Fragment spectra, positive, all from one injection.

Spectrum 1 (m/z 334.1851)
91.053,25 = C7H7+;97.064,100 = C6H9O+;99.043,76 = C5H7O2+;101.059,51 = C5H9O2+;111.080,24 = C7H11O+;
113.060,49 = C6H9O2+;115.075,60 = C6H11O2+;123.080,38 = C8H11O+;124.120,19;131.070,50 = C6H11O3+;
134.062,23;169.086,48 = C9H13O3+;214.952,17;215.127,94 = C11H19O4+;241.272,28;
274.111,20;307.064,18;316.194,37
Ion formula probably C15H28NO7+. This spectrum alone may not be enough to confirm it. Estimated probability 0.82. RT = 970 s

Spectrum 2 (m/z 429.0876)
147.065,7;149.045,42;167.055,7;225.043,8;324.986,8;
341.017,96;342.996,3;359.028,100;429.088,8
Reads as siloxane background ion. Estimated probability 0.95. RT = 992 s

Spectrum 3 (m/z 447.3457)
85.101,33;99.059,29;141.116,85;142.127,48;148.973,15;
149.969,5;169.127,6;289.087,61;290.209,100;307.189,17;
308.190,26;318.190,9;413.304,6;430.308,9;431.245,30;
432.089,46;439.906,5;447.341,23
Ion formula probably C28H47O4+. Much of the strong signal is not assigned to this ion. RT = 1001 s

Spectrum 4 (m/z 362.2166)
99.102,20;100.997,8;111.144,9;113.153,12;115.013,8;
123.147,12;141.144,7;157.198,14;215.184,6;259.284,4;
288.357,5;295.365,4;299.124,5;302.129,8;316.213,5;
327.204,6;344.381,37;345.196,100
Ion formula probably C17H32NO7+. This scan alone may not settle the call. Much of the strong signal is not assigned to this ion. RT = 1017 s

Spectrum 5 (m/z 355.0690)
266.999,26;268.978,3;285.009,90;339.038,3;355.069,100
Reads as siloxane background ion. Estimated probability 0.95. RT = 981 s

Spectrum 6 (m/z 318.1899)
95.085,6 = C7H11+;97.064,38 = C6H9O+;99.044,100 = C5H7O2+;101.059,13 = C5H9O2+;109.064,5 = C7H9O+;
111.043,5 = C6H7O2+;113.059,10 = C6H9O2+;115.075,31 = C6H11O2+;123.080,8 = C8H11O+;125.060,6 = C7H9O2+;
137.096,4 = C9H13O+;141.091,8 = C8H13O2+;145.049,6 = C6H9O4+;157.085,40 = C8H13O3+;165.091,4 = C10H13O2+;
169.086,4 = C9H13O3+;203.092,4 = C9H15O5+;257.994,4
Ion C15H28NO6+, likely [M+NH4]+ of C15H24O6; structure open. Estimated probability 0.87. RT = 975 s.
Candidates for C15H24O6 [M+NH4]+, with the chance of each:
  CC=COC1C(C2COC(C)(C)O2)OC2OC(C)(C)OC21, p=11%
  something else, p=89%

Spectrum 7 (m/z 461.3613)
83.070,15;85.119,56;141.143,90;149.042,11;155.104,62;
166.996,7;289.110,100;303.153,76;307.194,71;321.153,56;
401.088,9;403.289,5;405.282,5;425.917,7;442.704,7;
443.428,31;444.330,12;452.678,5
Composition C29H49O4+; not identified further. This scan alone may not settle the call. Much of the strong signal is not assigned to this ion. RT = 970 s

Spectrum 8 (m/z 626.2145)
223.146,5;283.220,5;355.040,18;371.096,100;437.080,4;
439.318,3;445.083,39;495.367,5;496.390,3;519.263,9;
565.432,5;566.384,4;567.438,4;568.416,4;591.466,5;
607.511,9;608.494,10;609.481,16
Reads as siloxane background ion. This scan alone may not settle the call. Estimated probability 0.93. RT = 991 s

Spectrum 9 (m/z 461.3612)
149.023,100 = C8H5O3+;167.033,2;255.121,3;461.358,5 = precursor
[M+H]+ of C29H48O4; a weak lead is 1-O-decyl 2-O-(9-methyldecyl) benzene-1,2-dicarboxylate, CCCCCCCCCCOC(=O)c1ccccc1C(=O)OCCCCCCCCC(C)C or something close to it. Class: Benzene and substituted derivatives. Estimated probability 0.52. RT = 1012 s.
Candidates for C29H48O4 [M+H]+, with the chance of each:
  1-O-decyl 2-O-undecyl benzene-1,2-dicarboxylate, CCCCCCCCCCCOC(=O)c1ccccc1C(=O)OCCCCCCCCCC, p=25%
  CCCCCCCCCCCCCCOC(=O)c1ccccc1C(=O)OC(C(C)C)C(C)C, p=4%
  2-O-heptan-2-yl 1-O-tetradecyl benzene-1,2-dicarboxylate, CCCCCCCCCCCCCCOC(=O)c1ccccc1C(=O)OC(C)CCCCC, p=3%
  1-O-decyl 2-O-(9-methyldecyl) benzene-1,2-dicarboxylate, CCCCCCCCCCOC(=O)c1ccccc1C(=O)OCCCCCCCCC(C)C, p=3%
  something else, p=65%

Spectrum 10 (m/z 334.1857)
95.085,39 = C7H11+;97.065,78 = C6H9O+;99.044,85 = C5H7O2+;101.059,70 = C5H9O2+;107.950,23;
109.065,29 = C7H9O+;111.044,23 = C6H7O2+;111.080,25 = C7H11O+;113.059,46 = C6H9O2+;115.075,44 = C6H11O2+;
123.080,45 = C8H11O+;131.070,56 = C6H11O3+;139.076,23 = C8H11O2+;157.086,26 = C8H13O3+;169.085,71 = C9H13O3+;
215.127,100 = C11H19O4+;241.272,27;316.189,44
Ion formula probably C15H28NO7+. This spectrum alone may not be enough to confirm it. Estimated probability 0.77. RT = 997 s

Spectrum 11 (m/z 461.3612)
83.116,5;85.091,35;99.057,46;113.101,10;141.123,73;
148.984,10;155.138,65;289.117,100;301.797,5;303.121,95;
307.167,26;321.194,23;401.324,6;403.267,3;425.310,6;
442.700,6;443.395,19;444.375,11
Composition C29H49O4+; not identified further. This scan alone may not settle the call. Much of the strong signal is not assigned to this ion. RT = 1012 s

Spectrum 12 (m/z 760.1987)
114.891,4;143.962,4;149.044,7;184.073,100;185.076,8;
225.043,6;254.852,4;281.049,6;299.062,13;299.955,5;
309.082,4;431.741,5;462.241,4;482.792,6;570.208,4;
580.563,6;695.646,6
Reads as siloxane background ion. This scan alone may not settle the call. Estimated probability 0.93. RT = 1004 s

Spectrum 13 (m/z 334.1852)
95.084,20;97.064,87 = C6H9O+;99.044,85 = C5H7O2+;101.059,83 = C5H9O2+;111.079,30 = C7H11O+;
113.059,71 = C6H9O2+;115.075,68 = C6H11O2+;123.080,33 = C8H11O+;131.070,64 = C6H11O3+;143.071,22;
153.092,22 = C9H13O2+;169.086,50 = C9H13O3+;185.826,22;213.246,22;215.128,100 = C11H19O4+;
241.272,49;316.191,48;316.219,31
Ion formula probably C15H28NO7+. This spectrum alone may not be enough to confirm it. Estimated probability 0.81. RT = 1017 s

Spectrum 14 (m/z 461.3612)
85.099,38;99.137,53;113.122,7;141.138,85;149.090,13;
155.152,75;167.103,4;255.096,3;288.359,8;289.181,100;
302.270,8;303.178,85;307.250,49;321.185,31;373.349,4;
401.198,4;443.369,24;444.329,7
Ion formula probably C29H49O4+. This scan alone may not settle the call. Much of the strong signal is not assigned to this ion. RT = 1000 s

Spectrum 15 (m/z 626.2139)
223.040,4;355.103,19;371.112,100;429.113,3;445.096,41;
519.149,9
Reads as siloxane background ion. This scan alone may not settle the call. Estimated probability 0.93. RT = 980 s

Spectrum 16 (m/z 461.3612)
124.919,2;149.023,100 = C8H5O3+;167.035,4;289.074,2;333.875,2;
358.416,2
Ion formula probably C29H49O4+. Class: Benzene and substituted derivatives. Estimated probability 0.74. RT = 1000 s

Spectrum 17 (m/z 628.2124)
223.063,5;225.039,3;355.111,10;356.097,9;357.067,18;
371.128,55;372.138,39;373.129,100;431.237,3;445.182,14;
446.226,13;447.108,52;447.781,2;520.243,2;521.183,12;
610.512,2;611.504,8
Reads as siloxane background ion. This scan alone may not settle the call. Estimated probability 0.93. RT = 980 s

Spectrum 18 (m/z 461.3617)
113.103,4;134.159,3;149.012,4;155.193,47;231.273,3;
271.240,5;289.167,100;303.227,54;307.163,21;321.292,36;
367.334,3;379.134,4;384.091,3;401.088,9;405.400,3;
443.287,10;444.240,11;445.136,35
Ion formula probably C29H49O4+. This scan alone may not settle the call. Much of the strong signal is not assigned to this ion. RT = 990 s

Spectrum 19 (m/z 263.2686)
104.992,8;132.138,100 = C7H18NO+;146.154,2;245.116,3;245.153,5;
245.226,2
Ion formula probably C14H35N2O2+. Estimated probability 0.74. RT = 998 s

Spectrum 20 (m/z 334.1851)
97.064,100 = C6H9O+;99.043,61 = C5H7O2+;101.059,64 = C5H9O2+;109.064,30 = C7H9O+;109.101,25 = C8H13+;
113.059,56 = C6H9O2+;115.075,54 = C6H11O2+;119.085,20 = C9H11+;123.080,54 = C8H11O+;131.070,25 = C6H11O3+;
157.086,25 = C8H13O3+;164.104,22;169.085,51 = C9H13O3+;215.128,82 = C11H19O4+;234.159,24;
241.273,27;274.118,26;316.188,30
Ion formula probably C15H28NO7+. This spectrum alone may not be enough to confirm it. Estimated probability 0.82. RT = 1006 s

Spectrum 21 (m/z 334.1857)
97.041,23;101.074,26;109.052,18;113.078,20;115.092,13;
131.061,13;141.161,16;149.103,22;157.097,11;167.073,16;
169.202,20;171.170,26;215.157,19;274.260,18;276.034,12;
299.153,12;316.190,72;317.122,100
Fragments with one fitting formula: 157.097 C7H13N2O2+. No formula scored well. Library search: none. RT = 998 s

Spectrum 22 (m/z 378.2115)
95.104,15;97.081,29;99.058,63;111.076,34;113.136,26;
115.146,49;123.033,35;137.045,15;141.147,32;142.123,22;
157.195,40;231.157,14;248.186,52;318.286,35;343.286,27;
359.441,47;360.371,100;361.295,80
Ion formula probably C17H32NO8+. This scan alone may not settle the call. Much of the strong signal is not assigned to this ion. RT = 984 s

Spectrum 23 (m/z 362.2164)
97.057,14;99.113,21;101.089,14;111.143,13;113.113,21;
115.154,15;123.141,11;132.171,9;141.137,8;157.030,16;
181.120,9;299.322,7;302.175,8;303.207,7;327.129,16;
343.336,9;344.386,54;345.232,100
Composition C17H32NO7+; not identified further. This scan alone may not settle the call. Much of the strong signal is not assigned to this ion. RT = 975 s

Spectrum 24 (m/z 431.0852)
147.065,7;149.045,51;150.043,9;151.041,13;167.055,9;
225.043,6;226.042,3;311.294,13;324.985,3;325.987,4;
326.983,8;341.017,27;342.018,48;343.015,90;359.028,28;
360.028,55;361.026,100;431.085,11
Reads as metal adduct ion. Estimated probability 0.54. RT = 988 s

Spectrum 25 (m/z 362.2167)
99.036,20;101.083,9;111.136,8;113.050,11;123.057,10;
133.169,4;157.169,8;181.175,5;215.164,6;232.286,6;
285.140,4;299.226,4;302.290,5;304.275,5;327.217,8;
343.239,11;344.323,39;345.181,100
Composition C17H32NO7+; not identified further. This scan alone may not settle the call. RT = 997 s

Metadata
MS platform: LTQ Velos ETD
Run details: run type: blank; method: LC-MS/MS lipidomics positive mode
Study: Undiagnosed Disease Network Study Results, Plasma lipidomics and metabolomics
